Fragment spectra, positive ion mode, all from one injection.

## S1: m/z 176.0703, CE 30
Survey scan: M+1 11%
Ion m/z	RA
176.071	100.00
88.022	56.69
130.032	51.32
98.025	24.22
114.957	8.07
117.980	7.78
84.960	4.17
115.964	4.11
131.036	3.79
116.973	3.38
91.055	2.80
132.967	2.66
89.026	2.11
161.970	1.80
Tentative composition C10H10NO2+. It comes off at 11.0 min.

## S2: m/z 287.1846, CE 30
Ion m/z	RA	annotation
119.086	100.00	C9H11+
135.080	28.27	C9H11O+
125.097	22.38	C8H13O+
111.044	19.40	C6H7O2+
107.050	18.03	C7H7O+
97.102	15.22	C7H13+
129.055	14.92	C6H9O3+
101.060	13.32	C5H9O2+
189.164	10.17	C14H21+ (loss of CH6O5)
143.107	10.03	C8H15O2+
95.086	8.72	C7H11+
83.086	7.75	C6H11+
149.132	7.57
109.102	6.96	C8H13+
Tentative composition C15H27O5+. Estimated probability 0.87. It comes off at 12.1 min.

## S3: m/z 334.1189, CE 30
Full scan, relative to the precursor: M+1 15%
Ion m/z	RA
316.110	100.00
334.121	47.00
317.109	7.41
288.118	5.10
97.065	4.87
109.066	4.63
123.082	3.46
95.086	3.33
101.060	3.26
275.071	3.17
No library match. Candidate ion formulas, none certain: C16H17FN3O4+ (score 0.79, explains 70%); C17H21NO4P+ (score 0.11, explains 66%). If right, neutral C16H16FN3O4, [M+H]+. If C16H17FN3O4+: assigned ions: 316.110 C16H15FN3O3+, 97.065 C6H9O+. Neutral losses: H2O to 316.110. It comes off at 12.3 min.

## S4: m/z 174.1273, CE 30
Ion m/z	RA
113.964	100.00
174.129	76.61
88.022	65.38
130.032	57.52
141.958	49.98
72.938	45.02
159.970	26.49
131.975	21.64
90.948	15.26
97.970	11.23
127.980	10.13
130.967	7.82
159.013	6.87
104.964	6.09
Composition C12H16N+; not identified further. Another ion of the same compound would help confirm this. Some main peaks are unassigned, so the spectrum may be mixed. The spectrum may be mixed. It comes off at 12.4 min.

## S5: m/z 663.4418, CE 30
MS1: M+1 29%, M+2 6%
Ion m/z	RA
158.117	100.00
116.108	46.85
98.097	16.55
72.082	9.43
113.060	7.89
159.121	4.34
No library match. No confident formula. Fragments with one fitting formula: 116.108 C6H14NO+, 113.060 C6H9O2+, 98.097 C6H12N+. It comes off at 12.5 min.

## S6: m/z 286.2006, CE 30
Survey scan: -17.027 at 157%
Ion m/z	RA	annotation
119.086	100.00	C9H11+
135.080	30.13	C9H11O+
271.153	24.69
107.050	18.35	C7H7O+
225.151	17.81
169.087	12.61	C9H13O3+
197.080	10.89
109.102	10.39	C8H13+
153.092	10.09	C9H13O2+
83.086	9.88	C6H11+
253.179	9.69
57.071	8.28	C4H9+
97.065	6.74	C6H9O+
115.076	6.39	C6H11O2+
C15H28NO4+; most likely C15H24O4 as [M+NH4]+. No structure assigned. Estimated probability 0.84. It comes off at 12.6 min.

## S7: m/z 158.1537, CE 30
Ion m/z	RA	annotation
158.155	100.00	C9H20NO+ precursor
84.960	29.47
102.092	18.38	C5H12NO+ (loss of C4H8)
72.045	15.95	C3H6NO+ (loss of C6H14)
114.055	7.47
57.071	3.18	C4H9+
102.971	2.51
125.986	1.50
73.041	1.14
C9H20NO+; most likely C9H19NO as [M+H]+. No structure assigned. Estimated probability 0.91. It comes off at 12.7 min.

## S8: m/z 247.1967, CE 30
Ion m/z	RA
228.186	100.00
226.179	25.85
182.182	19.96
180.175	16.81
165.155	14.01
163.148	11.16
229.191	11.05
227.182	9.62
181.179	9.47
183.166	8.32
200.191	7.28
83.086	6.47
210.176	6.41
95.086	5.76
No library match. No confident formula. It comes off at 12.9 min.

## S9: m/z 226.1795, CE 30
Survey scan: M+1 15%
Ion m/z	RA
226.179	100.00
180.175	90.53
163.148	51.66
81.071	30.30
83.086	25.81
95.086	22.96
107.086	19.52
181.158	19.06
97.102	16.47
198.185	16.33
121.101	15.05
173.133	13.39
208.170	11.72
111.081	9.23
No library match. No confident formula. Neutral losses: H2O to 208.170, CH3NO to 181.158, CH2O2 to 180.175. Fragments with one fitting formula: 163.148 C12H19+, 111.081 C7H11O+, 107.086 C8H11+, 97.102 C7H13+, 95.086 C7H11+, 83.086 C6H11+, 81.071 C6H9+. It comes off at 13.0 min.

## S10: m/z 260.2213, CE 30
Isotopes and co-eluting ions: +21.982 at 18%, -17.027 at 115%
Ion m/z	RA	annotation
71.099	100.00
95.086	89.26	C7H11+
214.216	74.76	C13H28NO+ (loss of CH2O2)
260.223	68.70	C14H30NO3+ precursor
227.183	67.87
115.076	61.52	C6H11O2+
57.071	59.08	C4H9+
81.071	53.37	C6H9+
111.081	49.78	C7H11O+
107.086	44.92	C8H11+
116.071	44.90	C5H10NO2+
83.086	43.63	C6H11+
172.113	41.48
92.878	41.46
Composition C14H30NO3+; not identified further. Estimated probability 0.90. It comes off at 13.0 min.

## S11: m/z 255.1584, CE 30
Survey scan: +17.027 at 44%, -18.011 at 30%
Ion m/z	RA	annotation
161.096	100.00	C11H13O+ (loss of C3H10O3)
73.041	48.58
195.137	35.67
121.102	24.84	C9H13+
83.086	23.12	C6H11+
95.086	21.94	C7H11+
109.102	20.50	C8H13+
210.185	20.47
69.071	19.12	C5H9+
57.071	18.38	C4H9+
135.117	18.16	C10H15+
137.096	18.09	C9H13O+
97.065	16.71	C6H9O+
159.117	15.78	C12H15+ (loss of C2H8O4)
C14H23O4+; most likely C14H22O4 as [M+H]+. No structure assigned. Estimated probability 0.72. It comes off at 13.1 min.

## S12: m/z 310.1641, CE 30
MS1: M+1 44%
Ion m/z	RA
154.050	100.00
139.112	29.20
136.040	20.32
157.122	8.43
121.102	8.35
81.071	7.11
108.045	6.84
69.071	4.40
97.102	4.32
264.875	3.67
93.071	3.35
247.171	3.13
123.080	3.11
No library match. No confident formula. Fragments with one fitting formula: 157.122 C9H17O2+, 154.050 C7H8NO3+, 139.112 C9H15O+, 81.071 C6H9+. It comes off at 13.2 min.

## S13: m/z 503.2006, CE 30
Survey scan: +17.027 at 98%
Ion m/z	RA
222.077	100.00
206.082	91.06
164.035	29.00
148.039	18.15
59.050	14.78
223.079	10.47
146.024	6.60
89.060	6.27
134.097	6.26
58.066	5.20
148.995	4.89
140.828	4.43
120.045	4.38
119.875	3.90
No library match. No confident formula. Fragments with one fitting formula: 134.097 C9H12N+, 89.060 C4H9O2+. It comes off at 13.2 min.

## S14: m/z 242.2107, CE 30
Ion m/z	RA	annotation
95.086	100.00	C7H11+
109.101	87.40	C8H13+
73.040	73.93
83.086	68.80	C6H11+
81.071	56.15	C6H9+
97.102	55.57	C7H13+
189.164	46.41	C14H21+ (loss of 2 H2O + NH3)
69.071	45.92	C5H9+
123.116	44.07	C9H15+
179.179	34.67	C13H23+ (loss of CH5NO2)
57.071	30.22	C4H9+
87.081	29.54	C5H11O+
181.124	26.27
58.066	23.49	C3H8N+
Tentative composition C14H28NO2+. The call may need more than this one scan. Estimated probability 0.75. It comes off at 13.5 min.

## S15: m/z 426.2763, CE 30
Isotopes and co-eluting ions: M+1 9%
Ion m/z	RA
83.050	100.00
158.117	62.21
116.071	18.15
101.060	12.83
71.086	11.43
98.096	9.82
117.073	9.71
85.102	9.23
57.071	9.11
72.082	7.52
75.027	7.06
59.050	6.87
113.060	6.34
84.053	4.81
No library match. No confident formula. Fragments with one fitting formula: 116.071 C5H10NO2+, 113.060 C6H9O2+, 101.060 C5H9O2+, 98.096 C6H12N+, 85.102 C6H13+, 71.086 C5H11+. It comes off at 13.5 min.

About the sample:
Sample origin: Homo sapiens
Mass spectrometer: Agilent 6545 QTOF
Preparation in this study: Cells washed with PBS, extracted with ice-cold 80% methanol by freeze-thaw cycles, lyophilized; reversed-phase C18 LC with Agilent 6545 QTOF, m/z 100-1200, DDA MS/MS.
Strain: MDA-MB-231
Extract: 80% methanol
Genotype: KDM2B knockdown (shKDM2B)
Material: breast cancer cells
Run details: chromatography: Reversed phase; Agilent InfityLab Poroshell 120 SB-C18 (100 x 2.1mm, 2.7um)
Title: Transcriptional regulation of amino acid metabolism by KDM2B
